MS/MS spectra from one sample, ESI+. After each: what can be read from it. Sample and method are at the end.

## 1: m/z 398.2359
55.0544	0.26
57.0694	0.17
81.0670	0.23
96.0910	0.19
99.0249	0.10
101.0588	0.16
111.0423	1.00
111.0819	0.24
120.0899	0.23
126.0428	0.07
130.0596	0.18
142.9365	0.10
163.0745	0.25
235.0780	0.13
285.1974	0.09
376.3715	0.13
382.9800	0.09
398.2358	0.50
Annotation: Tentatively CC(C)(C)C(=O)Nc1cc(NC(=O)C(C)(C)C)cc(NC(=O)C(C)(C)C)c1 (C21H33N3O3, [M+Na]+). Another ion of the same compound would help confirm this. Eluted at 2.1 min.
Annotated peaks: 398.2358 = C21H33N3NaO3+ (precursor); 285.1974 = C18H25N2O+; 163.0745 = C10H11O2+; 101.0588 = C5H9O2+; 57.0694 = C4H9+; 55.0544 = C4H7+

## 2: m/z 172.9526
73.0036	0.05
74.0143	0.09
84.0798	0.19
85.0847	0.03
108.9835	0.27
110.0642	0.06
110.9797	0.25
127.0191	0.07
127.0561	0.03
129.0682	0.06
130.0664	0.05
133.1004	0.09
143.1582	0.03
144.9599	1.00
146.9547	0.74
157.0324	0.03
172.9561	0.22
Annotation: Likely inorganic or metal-containing ion. Eluted at 2.2 min.

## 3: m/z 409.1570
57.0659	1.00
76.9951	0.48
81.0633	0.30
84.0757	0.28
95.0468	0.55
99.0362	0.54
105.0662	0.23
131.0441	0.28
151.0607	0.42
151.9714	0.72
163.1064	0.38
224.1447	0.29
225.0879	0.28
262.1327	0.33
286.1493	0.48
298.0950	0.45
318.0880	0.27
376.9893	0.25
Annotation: Best ion formula, uncertain: C22H26NaO6+. A better scan would help confirm this. Much of the strong signal is not assigned to this ion. Eluted at 2.0 min.

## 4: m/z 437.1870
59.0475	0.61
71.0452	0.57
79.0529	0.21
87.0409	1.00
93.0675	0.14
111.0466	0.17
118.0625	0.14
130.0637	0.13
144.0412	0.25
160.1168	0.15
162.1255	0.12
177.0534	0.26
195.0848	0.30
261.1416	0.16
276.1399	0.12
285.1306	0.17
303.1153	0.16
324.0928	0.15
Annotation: Best ion formula, uncertain: C24H30NaO6+. Another ion of the same compound would help confirm this. Eluted at 2.2 min.
Annotated peaks: 195.0848 = C7H15O6+; 59.0475 = C3H7O+

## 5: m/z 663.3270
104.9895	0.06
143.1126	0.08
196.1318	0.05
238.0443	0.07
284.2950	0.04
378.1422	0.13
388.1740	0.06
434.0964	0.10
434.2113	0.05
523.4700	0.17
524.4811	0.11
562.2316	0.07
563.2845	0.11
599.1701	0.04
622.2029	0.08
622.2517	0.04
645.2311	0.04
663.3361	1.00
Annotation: Best ion formula, uncertain: C31H52KN4O9+. Another ion of the same compound would help confirm this. Eluted at 2.2 min.
Annotated peaks: 663.3361 = C31H52KN4O9+ (precursor); 563.2845 = C26H44KN4O7+; 434.0964 = C17H21KN3O8+; 378.1422 = C16H25KN3O5+; 284.2950 = C18H38NO+; 196.1318 = C11H18NO2+

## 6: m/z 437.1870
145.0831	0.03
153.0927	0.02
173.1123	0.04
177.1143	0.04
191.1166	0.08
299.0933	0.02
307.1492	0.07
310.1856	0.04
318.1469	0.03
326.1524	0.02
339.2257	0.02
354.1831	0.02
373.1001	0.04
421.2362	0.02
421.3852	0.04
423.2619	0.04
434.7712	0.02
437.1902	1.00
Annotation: Best ion formula, uncertain: C24H30NaO6+. Another ion of the same compound would help confirm this. Eluted at 2.1 min.

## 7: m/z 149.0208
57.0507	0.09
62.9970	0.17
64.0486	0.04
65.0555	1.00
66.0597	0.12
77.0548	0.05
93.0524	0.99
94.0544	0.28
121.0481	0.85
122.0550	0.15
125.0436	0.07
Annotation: Best ion formula, uncertain: C6H6NaO3+. Another ion of the same compound would help confirm this. Much of the strong signal is not assigned to this ion. Eluted at 2.1 min.

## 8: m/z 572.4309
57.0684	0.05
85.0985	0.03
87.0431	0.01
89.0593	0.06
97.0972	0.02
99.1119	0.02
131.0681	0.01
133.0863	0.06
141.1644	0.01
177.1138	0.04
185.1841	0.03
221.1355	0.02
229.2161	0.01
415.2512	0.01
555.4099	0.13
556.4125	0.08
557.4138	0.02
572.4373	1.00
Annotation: Best ion formula, uncertain: C28H62NO10+. Likely class: Organooxygen compounds. Eluted at 2.3 min.
Annotated peaks: 572.4373 = C28H62NO10+ (precursor); 555.4099 = C28H59O10+ (NH3 lost); 415.2512 = C18H39O10+; 229.2161 = C14H29O2+; 221.1355 = C10H21O5+; 141.1644 = C10H21+; 133.0863 = C6H13O3+; 89.0593 = C4H9O2+; 87.0431 = C4H7O2+; 57.0684 = C4H9+

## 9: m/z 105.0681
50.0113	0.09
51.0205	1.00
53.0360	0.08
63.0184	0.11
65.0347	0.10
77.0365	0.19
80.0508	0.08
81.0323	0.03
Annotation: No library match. No formula scored well. Neutral losses: C2H4 to 77.0365. Eluted at 2.0 min.

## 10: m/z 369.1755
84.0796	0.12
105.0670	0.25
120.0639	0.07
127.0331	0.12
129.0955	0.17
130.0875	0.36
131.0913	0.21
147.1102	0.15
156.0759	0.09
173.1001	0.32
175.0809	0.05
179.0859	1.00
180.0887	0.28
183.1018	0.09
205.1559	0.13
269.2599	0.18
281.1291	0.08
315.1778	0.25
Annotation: Best ion formula, uncertain: C21H25N2O4+. A better scan would help confirm this. Eluted at 2.2 min.

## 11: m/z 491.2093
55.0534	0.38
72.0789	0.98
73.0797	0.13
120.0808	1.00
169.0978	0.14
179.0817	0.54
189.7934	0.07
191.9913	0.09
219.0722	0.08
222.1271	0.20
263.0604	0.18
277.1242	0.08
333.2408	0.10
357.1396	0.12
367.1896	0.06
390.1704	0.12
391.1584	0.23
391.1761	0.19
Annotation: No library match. No formula scored well. Low-mass fragments fit 120.0808 C8H10N+, 72.0789 C4H10N+, 55.0534 C4H7+. Often a marker: 120.0808 (phenylalanine immonium); isomers are possible. Eluted at 2.2 min.

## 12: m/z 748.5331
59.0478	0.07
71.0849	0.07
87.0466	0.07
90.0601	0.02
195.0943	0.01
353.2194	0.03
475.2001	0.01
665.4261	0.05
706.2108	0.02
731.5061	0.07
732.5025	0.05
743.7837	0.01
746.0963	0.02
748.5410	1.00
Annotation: Composition C36H78NO14+; not identified further. Likely class: Organooxygen compounds. A better scan would help confirm this. Eluted at 2.3 min.
Annotated peaks: 748.5410 = C36H78NO14+ (precursor); 732.5025 = C35H74NO14+ (CH4 lost); 731.5061 = C36H75O14+ (NH3 lost); 71.0849 = C5H11+; 59.0478 = C3H7O+

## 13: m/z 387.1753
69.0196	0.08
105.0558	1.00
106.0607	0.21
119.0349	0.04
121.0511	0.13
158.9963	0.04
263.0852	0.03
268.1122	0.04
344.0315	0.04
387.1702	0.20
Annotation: Best ion formula, uncertain: C22H27O6+. A better scan would help confirm this. Eluted at 2.0 min.
Annotated peaks: 105.0558 = C4H9O3+
Candidates for C22H26O6 [M+H]+, with the chance of each: Cc1ccc(C2OC3COC(c4ccc(C)cc4)OC3C(C(O)CO)O2)cc1 (0.32); Cc1ccc(C2OCC(C3OC(c4ccc(C)cc4)OC3C(O)CO)O2)cc1 (0.03); something else (0.65)

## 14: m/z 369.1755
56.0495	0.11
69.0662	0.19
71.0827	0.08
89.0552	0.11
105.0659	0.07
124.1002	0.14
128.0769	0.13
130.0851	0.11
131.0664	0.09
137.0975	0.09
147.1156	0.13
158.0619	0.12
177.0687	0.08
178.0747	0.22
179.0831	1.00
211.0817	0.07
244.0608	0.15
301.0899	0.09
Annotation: Likely formula C21H24N2O4 ([M+H]+, ion C21H25N2O4+). Likely class: Fluorenes. A better scan would help confirm this. Eluted at 2.2 min.
Annotated peaks: 244.0608 = C13H10NO4+; 179.0831 = C14H11+; 177.0687 = C14H9+; 147.1156 = C11H15+; 130.0851 = C6H12NO2+; 105.0659 = C3H9N2O2+; 56.0495 = C3H6N+
Candidates for C21H24N2O4 [M+H]+, with the chance of each: Fmoc-Lys-OH, NCCCCC(NC(=O)OCC1c2ccccc2-c2ccccc21)C(=O)O (0.29); NC(CCCCNC(=O)OCC1c2ccccc2-c2ccccc21)C(=O)O (0.12); something else (0.59)

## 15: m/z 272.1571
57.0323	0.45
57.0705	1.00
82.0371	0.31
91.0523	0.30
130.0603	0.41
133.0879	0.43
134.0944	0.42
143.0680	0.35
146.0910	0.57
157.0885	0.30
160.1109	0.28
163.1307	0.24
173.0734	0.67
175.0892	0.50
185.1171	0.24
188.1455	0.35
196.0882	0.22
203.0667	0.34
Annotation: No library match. No formula scored well. Low-mass fragments fit 163.1307 C8H19O3+, 57.0705 C4H9+, 57.0323 C3H5O+. Eluted at 2.2 min.

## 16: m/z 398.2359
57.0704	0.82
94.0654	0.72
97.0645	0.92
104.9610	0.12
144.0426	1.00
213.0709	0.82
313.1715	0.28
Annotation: Likely formula C21H33N3O3 ([M+Na]+, ion C21H33N3NaO3+). Another ion of the same compound would help confirm this. Eluted at 2.1 min.
Annotated peaks: 213.0709 = C17H9+; 97.0645 = C6H9O+; 94.0654 = C6H8N+; 57.0704 = C4H9+

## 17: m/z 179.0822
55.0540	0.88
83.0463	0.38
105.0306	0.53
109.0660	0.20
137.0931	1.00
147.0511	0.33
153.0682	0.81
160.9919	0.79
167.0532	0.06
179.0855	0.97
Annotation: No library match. No formula scored well. Low-mass fragments fit 109.0660 C7H9O+, 55.0540 C4H7+. Eluted at 2.2 min.

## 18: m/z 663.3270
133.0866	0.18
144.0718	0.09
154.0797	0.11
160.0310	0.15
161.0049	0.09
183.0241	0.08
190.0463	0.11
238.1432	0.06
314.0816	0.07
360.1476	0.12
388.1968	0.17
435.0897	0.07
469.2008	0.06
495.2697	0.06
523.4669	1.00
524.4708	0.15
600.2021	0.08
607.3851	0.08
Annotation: Best ion formula, uncertain: C31H52KN4O9+. Another ion of the same compound would help confirm this. Eluted at 2.2 min.

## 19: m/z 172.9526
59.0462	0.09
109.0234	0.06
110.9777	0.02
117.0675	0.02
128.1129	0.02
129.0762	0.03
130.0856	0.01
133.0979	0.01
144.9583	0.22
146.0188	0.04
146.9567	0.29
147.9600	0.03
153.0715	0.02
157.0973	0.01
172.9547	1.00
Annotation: Likely inorganic or metal-containing ion. Eluted at 2.2 min.

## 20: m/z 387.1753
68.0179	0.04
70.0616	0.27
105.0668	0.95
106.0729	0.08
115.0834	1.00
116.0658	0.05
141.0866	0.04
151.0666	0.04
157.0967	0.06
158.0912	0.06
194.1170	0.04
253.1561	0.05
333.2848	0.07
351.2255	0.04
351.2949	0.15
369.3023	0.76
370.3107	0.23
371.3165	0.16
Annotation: Best ion formula, uncertain: C22H27O6+. A better scan would help confirm this. Eluted at 2.0 min.

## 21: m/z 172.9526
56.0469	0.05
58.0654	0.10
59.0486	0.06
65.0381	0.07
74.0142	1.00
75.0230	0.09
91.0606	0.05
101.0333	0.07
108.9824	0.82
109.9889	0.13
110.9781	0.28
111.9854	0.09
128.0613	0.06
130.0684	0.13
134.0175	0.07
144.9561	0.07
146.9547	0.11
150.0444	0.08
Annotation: Likely inorganic or metal-containing ion. A better scan would help confirm this. Eluted at 2.2 min.

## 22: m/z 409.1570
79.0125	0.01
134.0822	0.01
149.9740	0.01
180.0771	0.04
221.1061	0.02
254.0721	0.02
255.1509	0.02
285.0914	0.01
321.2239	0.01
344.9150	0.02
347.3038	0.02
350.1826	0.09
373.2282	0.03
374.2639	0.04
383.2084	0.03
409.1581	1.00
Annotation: Best ion formula, uncertain: C22H26NaO6+. A better scan would help confirm this. Eluted at 2.0 min.

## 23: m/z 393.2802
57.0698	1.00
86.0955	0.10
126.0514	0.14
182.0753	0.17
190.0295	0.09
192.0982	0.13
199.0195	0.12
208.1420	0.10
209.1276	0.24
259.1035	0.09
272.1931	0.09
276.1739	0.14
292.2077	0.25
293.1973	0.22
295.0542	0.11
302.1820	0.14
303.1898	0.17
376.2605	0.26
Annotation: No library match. No formula scored well. Low-mass fragments fit 86.0955 C5H12N+, 57.0698 C4H9+. Eluted at 2.1 min.

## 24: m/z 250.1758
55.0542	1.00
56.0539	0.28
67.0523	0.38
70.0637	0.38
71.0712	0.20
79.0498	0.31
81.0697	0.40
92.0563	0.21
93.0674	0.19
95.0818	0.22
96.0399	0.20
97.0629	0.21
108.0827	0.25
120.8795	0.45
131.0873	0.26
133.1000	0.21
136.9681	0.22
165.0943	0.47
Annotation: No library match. No formula scored well. Low-mass fragments fit 70.0637 C4H8N+, 55.0542 C4H7+. Often a marker: 70.0637 (proline immonium); isomers are possible. Eluted at 2.2 min.

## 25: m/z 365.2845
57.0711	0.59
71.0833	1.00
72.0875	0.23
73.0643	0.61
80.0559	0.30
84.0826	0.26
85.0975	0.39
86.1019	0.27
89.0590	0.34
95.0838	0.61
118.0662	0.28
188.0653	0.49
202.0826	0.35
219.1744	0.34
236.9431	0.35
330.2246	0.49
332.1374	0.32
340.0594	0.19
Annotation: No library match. No formula scored well. Low-mass fragments fit 89.0590 C4H9O2+, 57.0711 C4H9+. Often a marker: 89.0590 (polyethylene glycol unit); isomers are possible. Eluted at 2.3 min.

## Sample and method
Organism: Antarctic bacteria
Instrument: Agilent QTOF
Medium: R2YE
Treatment: sodium nitroprusside (SNP)
Study: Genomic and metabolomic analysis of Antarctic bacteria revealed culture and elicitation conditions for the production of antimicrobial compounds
